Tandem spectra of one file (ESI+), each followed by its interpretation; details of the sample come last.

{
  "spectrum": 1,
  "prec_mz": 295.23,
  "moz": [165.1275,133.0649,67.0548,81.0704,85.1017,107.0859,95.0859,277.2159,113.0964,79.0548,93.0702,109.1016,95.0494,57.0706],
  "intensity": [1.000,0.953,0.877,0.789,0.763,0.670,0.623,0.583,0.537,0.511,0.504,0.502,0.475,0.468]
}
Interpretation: By mass alone: 95.0859 C7H11+, 95.0494 C6H7O+, 93.0702 C7H9+, 85.1017 C6H13+, 81.0704 C6H9+, 79.0548 C6H7+, 67.0548 C5H7+. No formula scored well. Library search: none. RT = 292 s

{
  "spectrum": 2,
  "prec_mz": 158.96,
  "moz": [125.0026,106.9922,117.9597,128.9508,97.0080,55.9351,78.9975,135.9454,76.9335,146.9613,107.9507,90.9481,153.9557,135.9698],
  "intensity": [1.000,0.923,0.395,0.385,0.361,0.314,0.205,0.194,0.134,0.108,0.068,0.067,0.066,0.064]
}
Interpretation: Reads as calcium adduct ion (CaC4H2NO2Na+). (p = 0.69). RT = 286 s

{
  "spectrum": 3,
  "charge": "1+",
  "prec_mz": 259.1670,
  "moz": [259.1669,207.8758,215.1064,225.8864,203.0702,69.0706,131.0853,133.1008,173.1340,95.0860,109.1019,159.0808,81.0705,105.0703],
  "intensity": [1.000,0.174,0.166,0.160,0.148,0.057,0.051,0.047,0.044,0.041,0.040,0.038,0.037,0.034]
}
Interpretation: By mass alone: 109.1019 C8H13+, 105.0703 C8H9+, 95.0860 C7H11+, 81.0705 C6H9+. No formula scored well. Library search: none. RT = 287 s

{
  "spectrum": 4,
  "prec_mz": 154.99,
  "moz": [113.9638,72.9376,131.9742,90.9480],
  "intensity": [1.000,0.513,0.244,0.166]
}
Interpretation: Likely inorganic or metal-containing ion. (p = 0.80). RT = 300 s

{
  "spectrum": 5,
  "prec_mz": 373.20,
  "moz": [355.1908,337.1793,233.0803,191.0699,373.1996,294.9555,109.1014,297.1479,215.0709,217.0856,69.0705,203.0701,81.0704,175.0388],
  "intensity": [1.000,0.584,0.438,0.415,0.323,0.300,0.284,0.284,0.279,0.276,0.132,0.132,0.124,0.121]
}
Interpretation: By mass alone: 109.1014 C8H13+, 81.0704 C6H9+, 69.0705 C5H9+. No formula scored well. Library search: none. RT = 288 s

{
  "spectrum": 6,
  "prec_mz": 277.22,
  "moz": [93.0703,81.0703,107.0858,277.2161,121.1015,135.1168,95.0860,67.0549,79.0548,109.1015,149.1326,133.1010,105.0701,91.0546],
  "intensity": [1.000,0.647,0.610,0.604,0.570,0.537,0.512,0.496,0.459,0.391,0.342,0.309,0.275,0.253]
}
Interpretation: By mass alone: 67.0549 C5H7+. No formula scored well. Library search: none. RT = 293 s

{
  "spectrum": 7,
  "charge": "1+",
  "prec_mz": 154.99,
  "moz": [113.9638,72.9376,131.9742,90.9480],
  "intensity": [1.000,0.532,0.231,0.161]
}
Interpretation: Likely inorganic or metal-containing ion. (p = 0.80). RT = 293 s

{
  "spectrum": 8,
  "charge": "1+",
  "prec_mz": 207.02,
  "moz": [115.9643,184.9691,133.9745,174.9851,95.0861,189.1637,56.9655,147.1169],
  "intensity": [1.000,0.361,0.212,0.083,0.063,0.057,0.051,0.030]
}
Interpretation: Likely inorganic or metal-containing ion. (p = 0.80). RT = 300 s

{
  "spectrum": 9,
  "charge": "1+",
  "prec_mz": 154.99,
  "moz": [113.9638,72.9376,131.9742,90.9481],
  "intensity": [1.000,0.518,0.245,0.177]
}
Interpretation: Likely inorganic or metal-containing ion. (p = 0.80). RT = 297 s

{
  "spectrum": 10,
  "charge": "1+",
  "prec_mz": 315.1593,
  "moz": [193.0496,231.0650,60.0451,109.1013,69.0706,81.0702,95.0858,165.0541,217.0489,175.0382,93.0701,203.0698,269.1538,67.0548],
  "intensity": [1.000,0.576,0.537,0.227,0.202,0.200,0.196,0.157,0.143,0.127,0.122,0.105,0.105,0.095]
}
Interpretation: By mass alone: 109.1013 C8H13+, 95.0858 C7H11+, 93.0701 C7H9+, 81.0702 C6H9+, 67.0548 C5H7+. No formula scored well. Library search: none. RT = 283 s

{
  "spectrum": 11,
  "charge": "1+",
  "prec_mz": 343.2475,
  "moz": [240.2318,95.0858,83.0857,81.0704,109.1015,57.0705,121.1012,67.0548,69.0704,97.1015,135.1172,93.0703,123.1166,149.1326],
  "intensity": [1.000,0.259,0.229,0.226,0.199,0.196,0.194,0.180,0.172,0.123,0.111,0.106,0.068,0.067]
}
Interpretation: By mass alone: 149.1326 C11H17+, 135.1172 C10H15+, 123.1166 C9H15+, 121.1012 C9H13+, 109.1015 C8H13+, 97.1015 C7H13+, 95.0858 C7H11+, 93.0703 C7H9+, 83.0857 C6H11+, 81.0704 C6H9+, 69.0704 C5H9+, 67.0548 C5H7+, 57.0705 C4H9+. No formula scored well. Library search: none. RT = 286 s

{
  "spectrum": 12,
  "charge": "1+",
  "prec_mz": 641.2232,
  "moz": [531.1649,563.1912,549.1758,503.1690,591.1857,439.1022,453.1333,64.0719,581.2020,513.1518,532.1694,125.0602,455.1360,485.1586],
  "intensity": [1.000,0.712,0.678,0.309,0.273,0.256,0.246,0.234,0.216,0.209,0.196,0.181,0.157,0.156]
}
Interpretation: By mass alone: 125.0602 C7H9O2+. No formula scored well. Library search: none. RT = 291 s

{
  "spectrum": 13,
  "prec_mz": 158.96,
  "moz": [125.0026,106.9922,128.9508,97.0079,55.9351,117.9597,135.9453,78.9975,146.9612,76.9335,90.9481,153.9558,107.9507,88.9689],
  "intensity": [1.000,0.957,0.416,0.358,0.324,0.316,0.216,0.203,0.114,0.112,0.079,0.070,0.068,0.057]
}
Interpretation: Reads as calcium adduct ion (CaC4H2NO2Na+). (p = 0.69). RT = 283 s

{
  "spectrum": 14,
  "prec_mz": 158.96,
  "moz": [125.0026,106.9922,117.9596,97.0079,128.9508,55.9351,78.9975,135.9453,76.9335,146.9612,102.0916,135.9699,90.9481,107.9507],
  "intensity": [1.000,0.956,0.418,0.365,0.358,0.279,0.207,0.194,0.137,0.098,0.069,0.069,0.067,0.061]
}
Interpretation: Reads as calcium adduct ion (CaC4H2NO2Na+). (p = 0.69). RT = 297 s

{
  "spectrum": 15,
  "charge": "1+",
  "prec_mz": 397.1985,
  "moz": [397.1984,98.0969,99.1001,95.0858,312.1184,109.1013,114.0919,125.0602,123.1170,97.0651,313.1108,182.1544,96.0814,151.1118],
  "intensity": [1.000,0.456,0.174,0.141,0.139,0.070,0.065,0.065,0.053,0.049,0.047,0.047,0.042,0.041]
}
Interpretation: By mass alone: 151.1118 C10H15O+, 125.0602 C7H9O2+, 123.1170 C9H15+, 114.0919 C6H12NO+, 109.1013 C8H13+, 98.0969 C6H12N+, 97.0651 C6H9O+, 96.0814 C6H10N+, 95.0858 C7H11+. No formula scored well. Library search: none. RT = 287 s

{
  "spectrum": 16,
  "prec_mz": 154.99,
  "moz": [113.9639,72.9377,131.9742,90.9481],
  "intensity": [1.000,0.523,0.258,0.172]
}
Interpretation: Likely inorganic or metal-containing ion. (p = 0.80). RT = 286 s

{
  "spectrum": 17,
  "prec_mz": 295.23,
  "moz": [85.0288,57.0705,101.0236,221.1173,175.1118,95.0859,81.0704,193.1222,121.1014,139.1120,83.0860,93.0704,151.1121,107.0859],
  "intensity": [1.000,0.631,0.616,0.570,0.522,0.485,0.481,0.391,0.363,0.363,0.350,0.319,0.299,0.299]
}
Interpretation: By mass alone: 95.0859 C7H11+, 93.0704 C7H9+, 85.0288 C4H5O2+, 83.0860 C6H11+, 81.0704 C6H9+. No formula scored well. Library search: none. RT = 287 s

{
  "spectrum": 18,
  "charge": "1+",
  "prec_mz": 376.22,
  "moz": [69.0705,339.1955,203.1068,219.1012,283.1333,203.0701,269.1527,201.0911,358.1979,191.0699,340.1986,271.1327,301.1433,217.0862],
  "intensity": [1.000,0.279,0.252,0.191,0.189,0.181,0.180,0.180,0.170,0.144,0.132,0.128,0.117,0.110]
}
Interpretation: Reads as calcium adduct ion (CaC17H38NO3S+). (p = 0.56). RT = 288 s

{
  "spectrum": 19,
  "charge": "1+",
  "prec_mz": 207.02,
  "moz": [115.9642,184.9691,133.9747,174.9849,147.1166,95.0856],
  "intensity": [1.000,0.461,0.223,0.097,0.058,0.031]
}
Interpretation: Likely inorganic or metal-containing ion. (p = 0.80). RT = 295 s

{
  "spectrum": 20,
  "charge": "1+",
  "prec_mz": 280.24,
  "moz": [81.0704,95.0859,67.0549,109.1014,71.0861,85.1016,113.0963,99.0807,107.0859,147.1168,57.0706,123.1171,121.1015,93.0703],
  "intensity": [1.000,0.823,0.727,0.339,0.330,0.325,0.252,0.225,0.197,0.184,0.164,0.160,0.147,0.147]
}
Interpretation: By mass alone: 147.1168 C11H15+, 123.1171 C9H15+, 121.1015 C9H13+, 113.0963 C7H13O+, 109.1014 C8H13+, 107.0859 C8H11+, 99.0807 C6H11O+, 95.0859 C7H11+, 93.0703 C7H9+, 85.1016 C6H13+, 81.0704 C6H9+, 71.0861 C5H11+, 67.0549 C5H7+. No formula scored well. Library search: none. RT = 292 s

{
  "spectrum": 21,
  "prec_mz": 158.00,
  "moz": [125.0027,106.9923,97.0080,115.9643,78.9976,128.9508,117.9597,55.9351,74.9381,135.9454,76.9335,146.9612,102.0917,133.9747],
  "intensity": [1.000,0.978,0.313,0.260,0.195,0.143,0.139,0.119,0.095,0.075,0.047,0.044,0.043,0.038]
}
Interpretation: Likely inorganic or metal-containing ion. A better scan would help confirm this. (p = 0.78). RT = 290 s

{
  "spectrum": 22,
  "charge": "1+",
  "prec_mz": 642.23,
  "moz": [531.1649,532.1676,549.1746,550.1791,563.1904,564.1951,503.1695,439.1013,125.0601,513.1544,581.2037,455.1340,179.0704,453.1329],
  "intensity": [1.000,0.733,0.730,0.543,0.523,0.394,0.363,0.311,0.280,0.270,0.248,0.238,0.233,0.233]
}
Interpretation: By mass alone: 125.0601 C7H9O2+. No formula scored well. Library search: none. RT = 292 s

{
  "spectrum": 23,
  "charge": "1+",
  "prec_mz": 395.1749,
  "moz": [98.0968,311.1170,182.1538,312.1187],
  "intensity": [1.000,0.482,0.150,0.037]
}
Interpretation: By mass alone: 98.0968 C6H12N+. No formula scored well. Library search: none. RT = 293 s

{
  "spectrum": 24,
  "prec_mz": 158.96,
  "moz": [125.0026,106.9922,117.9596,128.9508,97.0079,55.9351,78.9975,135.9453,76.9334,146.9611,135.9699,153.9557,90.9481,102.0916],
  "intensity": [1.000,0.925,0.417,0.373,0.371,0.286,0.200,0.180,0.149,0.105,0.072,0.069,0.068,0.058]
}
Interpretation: Reads as calcium adduct ion (CaC4H2NO2Na+). (p = 0.69). RT = 293 s

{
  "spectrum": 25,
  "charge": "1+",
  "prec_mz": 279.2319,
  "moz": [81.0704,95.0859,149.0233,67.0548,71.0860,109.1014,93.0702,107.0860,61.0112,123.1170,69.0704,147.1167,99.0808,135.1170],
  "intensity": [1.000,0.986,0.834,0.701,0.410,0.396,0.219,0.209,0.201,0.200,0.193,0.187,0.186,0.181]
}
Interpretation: By mass alone: 147.1167 C11H15+, 135.1170 C10H15+, 123.1170 C9H15+, 109.1014 C8H13+, 107.0860 C8H11+, 99.0808 C6H11O+, 95.0859 C7H11+, 93.0702 C7H9+, 81.0704 C6H9+, 71.0860 C5H11+, 69.0704 C5H9+, 67.0548 C5H7+. No formula scored well. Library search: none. RT = 285 s

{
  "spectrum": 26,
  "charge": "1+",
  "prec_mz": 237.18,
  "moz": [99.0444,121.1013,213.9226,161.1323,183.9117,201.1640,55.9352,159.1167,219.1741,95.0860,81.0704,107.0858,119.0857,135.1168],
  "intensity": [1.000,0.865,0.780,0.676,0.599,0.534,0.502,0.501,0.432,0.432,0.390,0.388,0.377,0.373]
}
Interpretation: No formula scored well. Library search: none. RT = 286 s

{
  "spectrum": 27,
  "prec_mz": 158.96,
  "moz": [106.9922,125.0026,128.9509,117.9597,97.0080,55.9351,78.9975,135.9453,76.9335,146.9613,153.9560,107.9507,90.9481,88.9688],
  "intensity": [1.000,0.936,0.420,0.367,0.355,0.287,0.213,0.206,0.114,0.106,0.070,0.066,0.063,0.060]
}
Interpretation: Reads as calcium adduct ion (CaC4H2NO2Na+). (p = 0.69). RT = 290 s

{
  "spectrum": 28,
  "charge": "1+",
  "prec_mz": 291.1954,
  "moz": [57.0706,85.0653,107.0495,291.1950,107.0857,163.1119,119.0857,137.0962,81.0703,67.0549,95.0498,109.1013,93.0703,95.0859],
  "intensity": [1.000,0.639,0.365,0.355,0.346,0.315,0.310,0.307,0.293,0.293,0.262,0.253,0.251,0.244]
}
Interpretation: By mass alone: 163.1119 C11H15O+, 137.0962 C9H13O+, 119.0857 C9H11+, 109.1013 C8H13+, 107.0857 C8H11+, 107.0495 C7H7O+, 95.0859 C7H11+, 95.0498 C6H7O+, 93.0703 C7H9+, 85.0653 C5H9O+, 81.0703 C6H9+, 67.0549 C5H7+. No formula scored well. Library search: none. RT = 288 s

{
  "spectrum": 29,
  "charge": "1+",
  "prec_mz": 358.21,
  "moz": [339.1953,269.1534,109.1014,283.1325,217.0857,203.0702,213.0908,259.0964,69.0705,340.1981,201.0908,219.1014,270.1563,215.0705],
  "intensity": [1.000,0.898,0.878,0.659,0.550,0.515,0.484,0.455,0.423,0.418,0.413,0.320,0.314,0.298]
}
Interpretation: Best ion formula, uncertain: C22H29O4+. The selected precursor is its M+1 isotope peak. (p = 0.69). RT = 299 s

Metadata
Species: Euphorbiaceae
Acquired on: Q-Exactive Plus
Preparation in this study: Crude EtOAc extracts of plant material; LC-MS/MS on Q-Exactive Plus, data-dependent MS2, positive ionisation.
Setting: New Caledonia
Method: Q-Exactive Plus, ddMS2, positive mode
Material: plant crude extract
Extract: ethyl acetate
Project: New Caledonian Euphorbiaceae part2
MassIVE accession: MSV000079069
